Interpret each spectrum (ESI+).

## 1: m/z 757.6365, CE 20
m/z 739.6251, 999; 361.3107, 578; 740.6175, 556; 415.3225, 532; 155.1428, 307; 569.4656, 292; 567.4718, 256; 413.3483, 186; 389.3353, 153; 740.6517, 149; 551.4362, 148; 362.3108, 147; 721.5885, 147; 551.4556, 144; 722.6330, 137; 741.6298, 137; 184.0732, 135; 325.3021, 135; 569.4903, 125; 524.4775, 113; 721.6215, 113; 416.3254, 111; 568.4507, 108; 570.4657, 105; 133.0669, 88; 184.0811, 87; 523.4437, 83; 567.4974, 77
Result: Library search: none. No confident formula. Neutral losses: NH3 to 740.6175, H2O to 739.6251, 2 H2O to 721.6215. Retention time: 6.3 min.

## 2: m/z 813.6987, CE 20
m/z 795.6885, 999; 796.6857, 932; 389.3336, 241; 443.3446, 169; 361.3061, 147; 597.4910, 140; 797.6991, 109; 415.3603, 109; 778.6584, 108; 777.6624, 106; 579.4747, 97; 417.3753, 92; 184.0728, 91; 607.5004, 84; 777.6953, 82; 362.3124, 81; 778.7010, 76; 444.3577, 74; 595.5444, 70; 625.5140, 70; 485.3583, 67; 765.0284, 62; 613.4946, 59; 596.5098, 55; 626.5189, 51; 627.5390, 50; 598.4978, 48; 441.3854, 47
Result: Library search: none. No confident formula. Neutral losses: H2O to 795.6885, H2O + NH3 to 778.6584. Retention time: 6.3 min.

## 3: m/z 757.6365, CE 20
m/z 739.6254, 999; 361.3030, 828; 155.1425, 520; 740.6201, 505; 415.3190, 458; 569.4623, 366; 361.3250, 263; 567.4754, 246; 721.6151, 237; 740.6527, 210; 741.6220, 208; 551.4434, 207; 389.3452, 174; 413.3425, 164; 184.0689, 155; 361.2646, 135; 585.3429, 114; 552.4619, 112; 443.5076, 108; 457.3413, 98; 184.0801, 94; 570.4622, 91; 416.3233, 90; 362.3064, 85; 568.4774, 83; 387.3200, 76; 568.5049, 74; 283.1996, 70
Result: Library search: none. No confident formula. Neutral losses: H2O to 739.6254, 2 H2O to 721.6151. Retention time: 6.3 min.

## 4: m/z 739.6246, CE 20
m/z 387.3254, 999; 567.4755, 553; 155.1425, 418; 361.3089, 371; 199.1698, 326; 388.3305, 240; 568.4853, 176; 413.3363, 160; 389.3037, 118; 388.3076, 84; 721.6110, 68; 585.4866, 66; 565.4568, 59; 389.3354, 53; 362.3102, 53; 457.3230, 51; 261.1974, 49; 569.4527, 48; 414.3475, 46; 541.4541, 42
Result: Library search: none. Candidate ion formulas, none certain: C47H84N2O2P+ (100% of fragment height). Retention time: 6.3 min.

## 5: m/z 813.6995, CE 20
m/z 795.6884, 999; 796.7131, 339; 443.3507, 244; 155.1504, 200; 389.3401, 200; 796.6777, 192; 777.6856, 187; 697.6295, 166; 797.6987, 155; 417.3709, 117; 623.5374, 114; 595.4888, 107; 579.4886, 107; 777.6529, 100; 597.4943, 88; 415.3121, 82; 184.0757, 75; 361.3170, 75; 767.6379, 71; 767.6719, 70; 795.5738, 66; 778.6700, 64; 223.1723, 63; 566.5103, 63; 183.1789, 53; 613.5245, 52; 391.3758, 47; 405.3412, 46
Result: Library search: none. No confident formula. Neutral losses: NH3 to 796.6777, H2O to 795.6884, 2 H2O to 777.6856. Retention time: 6.3 min.

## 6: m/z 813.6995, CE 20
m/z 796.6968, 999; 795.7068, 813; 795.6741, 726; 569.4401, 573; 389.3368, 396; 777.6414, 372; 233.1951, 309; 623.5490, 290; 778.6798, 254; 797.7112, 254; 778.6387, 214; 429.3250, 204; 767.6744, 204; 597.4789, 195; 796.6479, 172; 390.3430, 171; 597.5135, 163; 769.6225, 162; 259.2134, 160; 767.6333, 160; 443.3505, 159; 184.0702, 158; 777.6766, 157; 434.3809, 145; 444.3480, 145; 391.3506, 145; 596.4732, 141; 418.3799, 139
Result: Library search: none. No confident formula. Neutral losses: 2 H2O to 777.6766. Retention time: 6.3 min.

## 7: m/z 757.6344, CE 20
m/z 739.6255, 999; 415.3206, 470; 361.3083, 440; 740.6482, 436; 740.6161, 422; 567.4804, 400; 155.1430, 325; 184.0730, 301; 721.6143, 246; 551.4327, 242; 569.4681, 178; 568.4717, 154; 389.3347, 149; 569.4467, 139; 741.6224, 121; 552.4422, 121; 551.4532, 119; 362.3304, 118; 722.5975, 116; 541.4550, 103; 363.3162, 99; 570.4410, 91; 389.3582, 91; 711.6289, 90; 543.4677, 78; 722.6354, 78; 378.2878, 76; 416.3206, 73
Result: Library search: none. No confident formula. Neutral losses: NH3 to 740.6161, H2O to 739.6255, H2O + NH3 to 722.5975, 2 H2O to 721.6143. Retention time: 6.3 min.

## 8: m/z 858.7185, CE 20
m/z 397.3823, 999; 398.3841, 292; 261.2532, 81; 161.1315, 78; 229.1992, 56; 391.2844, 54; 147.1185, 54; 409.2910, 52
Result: [M+NH4]+ of C53H92O7; a weak lead is Sitoindoside II, CCCCCCCCC=CCCCCCCCC(=O)OCC1OC(OC2CCC3(C)C(=CCC4C3CCC3(C)C(C(C)CCC(CC)C(C)C)CCC43)C2)C(O)C(O)C1O or something close to it. Class: Steroids and steroid derivatives. Confidence 0.51. Retention time: 6.3 min.
Structure candidates for C53H92O7 [M+NH4]+, most likely first: Sitoindoside II, CCCCCCCCC=CCCCCCCCC(=O)OCC1OC(OC2CCC3(C)C(=CCC4C3CCC3(C)C(C(C)CCC(CC)C(C)C)CCC43)C2)C(O)C(O)C1O, p=51%; CCCCCCCCCC=CCCCCCCCC(=O)OCC1OC(OC2CCC3(C)C(=CCC4C3CCC3(C)C(C(C)CCC(C)C(C)C)CCC43)C2)C(O)C(O)C1O, p=7%; CCCCCCCCCCCCCCCCCCC(=O)OCC1OC(OC2CCC3(C)C(=CCC4C3CCC3(C)C(C(C)C=CC(C)C(C)C)CCC43)C2)C(O)C(O)C1O, p=4%; something else, p=38%
Peak formulas, by exact mass: 147.1185 = C11H15+; 161.1315 = C12H17+; 391.2844 = C24H39O4+; 397.3823 = C29H49+

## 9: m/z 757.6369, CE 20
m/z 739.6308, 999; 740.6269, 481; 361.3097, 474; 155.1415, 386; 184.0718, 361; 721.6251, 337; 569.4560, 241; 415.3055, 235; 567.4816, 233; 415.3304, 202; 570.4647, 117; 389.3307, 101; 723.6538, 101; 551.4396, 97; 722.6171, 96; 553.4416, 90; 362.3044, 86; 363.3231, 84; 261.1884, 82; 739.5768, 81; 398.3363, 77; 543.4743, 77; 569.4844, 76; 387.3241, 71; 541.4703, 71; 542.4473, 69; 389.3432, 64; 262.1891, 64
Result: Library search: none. No confident formula. Neutral losses: H2O to 739.6308, H2S to 723.6538. Retention time: 6.3 min.

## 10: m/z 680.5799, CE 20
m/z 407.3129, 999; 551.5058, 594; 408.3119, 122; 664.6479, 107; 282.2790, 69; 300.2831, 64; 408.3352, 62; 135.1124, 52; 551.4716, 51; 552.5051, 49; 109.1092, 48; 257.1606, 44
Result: Likely formula C41H74O6 ([M+NH4]+, ion C41H78NO6+). Confidence 0.74. Retention time: 6.3 min.
Peak formulas, by exact mass: 282.2790 = C18H36NO+; 407.3129 = C25H43O4+; 408.3119 = C24H42NO4+; 408.3352 = C21H46NO6+; 551.4716 = C34H63O5+; 551.5058 = C35H67O4+; 552.5051 = C34H66NO4+

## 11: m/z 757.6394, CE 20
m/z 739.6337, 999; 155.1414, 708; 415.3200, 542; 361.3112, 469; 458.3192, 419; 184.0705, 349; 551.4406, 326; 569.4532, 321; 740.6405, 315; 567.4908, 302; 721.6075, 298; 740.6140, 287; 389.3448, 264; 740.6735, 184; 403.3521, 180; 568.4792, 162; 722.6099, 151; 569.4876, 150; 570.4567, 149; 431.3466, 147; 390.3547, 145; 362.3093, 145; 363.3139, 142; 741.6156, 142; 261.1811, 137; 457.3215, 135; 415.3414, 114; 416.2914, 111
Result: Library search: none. Candidate ion formulas, none certain: C42H85N4O7+ (91% of fragment height); C47H85N2O5+ (91% of fragment height). Neutral losses: NH3 to 740.6140, H2O to 739.6337, H2O + NH3 to 722.6099. Retention time: 6.4 min.

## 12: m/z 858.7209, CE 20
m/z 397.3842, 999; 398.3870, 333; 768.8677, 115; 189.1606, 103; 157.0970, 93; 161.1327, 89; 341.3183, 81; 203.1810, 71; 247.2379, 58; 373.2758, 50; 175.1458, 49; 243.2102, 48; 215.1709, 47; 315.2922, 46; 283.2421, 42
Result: [M+NH4]+ of C53H92O7; a weak lead is Sitoindoside II, CCCCCCCCC=CCCCCCCCC(=O)OCC1OC(OC2CCC3(C)C(=CCC4C3CCC3(C)C(C(C)CCC(CC)C(C)C)CCC43)C2)C(O)C(O)C1O or something close to it. Confidence 0.58. Retention time: 6.4 min.
Structure candidates for C53H92O7 [M+NH4]+, most likely first: Sitoindoside II, CCCCCCCCC=CCCCCCCCC(=O)OCC1OC(OC2CCC3(C)C(=CCC4C3CCC3(C)C(C(C)CCC(CC)C(C)C)CCC43)C2)C(O)C(O)C1O, p=38%; something else, p=62%
Peak formulas, by exact mass: 161.1327 = C12H17+; 203.1810 = C15H23+; 243.2102 = C18H27+; 283.2421 = C21H31+; 341.3183 = C25H41+; 373.2758 = C24H37O3+; 397.3842 = C29H49+

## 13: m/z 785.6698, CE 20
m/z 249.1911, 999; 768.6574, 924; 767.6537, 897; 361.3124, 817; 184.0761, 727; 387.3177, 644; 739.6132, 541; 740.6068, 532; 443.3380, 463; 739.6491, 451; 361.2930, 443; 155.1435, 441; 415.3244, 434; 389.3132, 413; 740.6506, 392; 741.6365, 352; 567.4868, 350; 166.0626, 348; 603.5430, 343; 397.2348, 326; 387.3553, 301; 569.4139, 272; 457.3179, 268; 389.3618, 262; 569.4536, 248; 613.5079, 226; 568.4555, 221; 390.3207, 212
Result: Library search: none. No confident formula. Neutral losses: CH3NO to 740.6506. Retention time: 6.4 min.

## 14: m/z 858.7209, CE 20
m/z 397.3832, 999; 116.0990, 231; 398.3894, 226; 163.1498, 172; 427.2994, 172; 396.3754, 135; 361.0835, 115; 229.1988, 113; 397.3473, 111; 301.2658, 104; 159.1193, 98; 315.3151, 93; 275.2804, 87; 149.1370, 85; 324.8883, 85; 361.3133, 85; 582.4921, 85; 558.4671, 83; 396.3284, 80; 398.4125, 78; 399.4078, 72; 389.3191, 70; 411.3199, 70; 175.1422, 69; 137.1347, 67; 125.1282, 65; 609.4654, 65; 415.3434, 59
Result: [M+NH4]+ of C53H92O7; a weak lead is Sitoindoside II, CCCCCCCCC=CCCCCCCCC(=O)OCC1OC(OC2CCC3(C)C(=CCC4C3CCC3(C)C(C(C)CCC(CC)C(C)C)CCC43)C2)C(O)C(O)C1O or something close to it. Confidence 0.51. Retention time: 6.4 min.
Structure candidates for C53H92O7 [M+NH4]+, most likely first: Sitoindoside II, CCCCCCCCC=CCCCCCCCC(=O)OCC1OC(OC2CCC3(C)C(=CCC4C3CCC3(C)C(C(C)CCC(CC)C(C)C)CCC43)C2)C(O)C(O)C1O, p=51%; something else, p=49%
Peak formulas, by exact mass: 163.1498 = C12H19+; 361.3133 = C24H41O2+; 389.3191 = C29H41+; 396.3284 = C27H42NO+; 397.3473 = C28H45O+; 397.3832 = C29H49+; 415.3434 = C24H47O5+; 427.2994 = C31H39O+; 558.4671 = C32H64NO6+; 582.4921 = C38H64NO3+; 609.4654 = C36H65O7+

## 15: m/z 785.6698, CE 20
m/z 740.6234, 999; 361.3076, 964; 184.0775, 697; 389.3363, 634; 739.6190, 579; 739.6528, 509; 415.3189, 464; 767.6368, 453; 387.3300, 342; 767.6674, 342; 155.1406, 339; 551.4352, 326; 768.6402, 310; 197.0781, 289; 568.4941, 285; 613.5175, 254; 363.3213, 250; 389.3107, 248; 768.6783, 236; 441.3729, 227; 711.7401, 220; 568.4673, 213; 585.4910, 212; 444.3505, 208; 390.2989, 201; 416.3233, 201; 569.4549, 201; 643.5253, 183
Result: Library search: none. No confident formula. Neutral losses: NH3 to 768.6402, H2O to 767.6674. Retention time: 6.4 min.

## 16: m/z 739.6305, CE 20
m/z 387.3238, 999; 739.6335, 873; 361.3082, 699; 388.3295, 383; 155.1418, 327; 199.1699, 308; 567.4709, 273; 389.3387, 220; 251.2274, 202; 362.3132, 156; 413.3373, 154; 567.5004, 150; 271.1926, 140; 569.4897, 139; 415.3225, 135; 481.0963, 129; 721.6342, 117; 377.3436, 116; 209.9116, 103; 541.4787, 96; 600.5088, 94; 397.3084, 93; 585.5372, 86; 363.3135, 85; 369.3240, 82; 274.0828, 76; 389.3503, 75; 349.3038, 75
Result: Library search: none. Candidate ion formulas, none certain: C47H83N2O4+ (89% of fragment height). Retention time: 6.4 min.

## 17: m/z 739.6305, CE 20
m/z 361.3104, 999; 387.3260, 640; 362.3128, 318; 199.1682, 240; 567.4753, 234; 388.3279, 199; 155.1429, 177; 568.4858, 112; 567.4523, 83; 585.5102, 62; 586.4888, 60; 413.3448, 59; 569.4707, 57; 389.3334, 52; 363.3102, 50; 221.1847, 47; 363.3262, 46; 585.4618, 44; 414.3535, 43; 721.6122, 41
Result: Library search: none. Candidate ion formulas, none certain: C47H83N2O4+ (97% of fragment height). Retention time: 6.4 min.

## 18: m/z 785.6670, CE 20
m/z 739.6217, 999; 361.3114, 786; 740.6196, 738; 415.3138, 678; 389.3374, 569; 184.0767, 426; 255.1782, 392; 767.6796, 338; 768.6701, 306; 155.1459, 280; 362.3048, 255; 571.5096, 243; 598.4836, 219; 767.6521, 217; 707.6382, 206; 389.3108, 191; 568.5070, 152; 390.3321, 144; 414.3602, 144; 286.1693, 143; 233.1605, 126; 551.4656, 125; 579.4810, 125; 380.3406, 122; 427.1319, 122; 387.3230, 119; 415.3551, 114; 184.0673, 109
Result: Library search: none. No confident formula. Neutral losses: H2O to 767.6521, C2H6O to 739.6217. Retention time: 6.4 min.

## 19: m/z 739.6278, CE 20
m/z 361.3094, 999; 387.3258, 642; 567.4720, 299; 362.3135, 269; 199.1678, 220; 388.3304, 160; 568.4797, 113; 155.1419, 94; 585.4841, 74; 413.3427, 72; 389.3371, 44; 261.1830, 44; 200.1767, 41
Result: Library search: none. Candidate ion formulas, none certain: C47H83N2O4+ (100% of fragment height). Retention time: 6.4 min.

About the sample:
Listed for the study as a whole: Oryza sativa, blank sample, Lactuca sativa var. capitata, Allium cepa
Instrument: Waters Xevo G2 Q-Tof
Sample: tissue: shoot system; organism: Houttuynia cordata
Project: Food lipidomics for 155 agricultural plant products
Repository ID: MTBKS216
